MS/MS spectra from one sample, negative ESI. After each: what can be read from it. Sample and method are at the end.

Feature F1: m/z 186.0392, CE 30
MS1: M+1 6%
124.039 100 C6H6NO2- loss of CH2O3
Interpretation: Best ion formula, uncertain: C7H8NO5-. A better scan would help confirm this. Retention 187 s.

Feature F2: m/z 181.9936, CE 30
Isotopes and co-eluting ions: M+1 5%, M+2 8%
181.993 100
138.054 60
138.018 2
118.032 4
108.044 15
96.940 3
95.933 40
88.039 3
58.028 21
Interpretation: Best ion formula, uncertain: C4H8NO3S2-. Retention 187 s.

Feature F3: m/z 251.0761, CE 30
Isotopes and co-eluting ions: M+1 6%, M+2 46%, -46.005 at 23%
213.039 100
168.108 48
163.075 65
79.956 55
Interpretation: Best ion formula, uncertain: C9H15O8-. Another ion of the same compound would help confirm this. Retention 187 s.

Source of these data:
Species: Homo sapiens
Instrument: Thermo Q Exactive Plus Orbitrap
This injection: method: HILIC, negative mode; material: jejunum lumen supernatant; time: time point 13; factor: Time point 13
Study: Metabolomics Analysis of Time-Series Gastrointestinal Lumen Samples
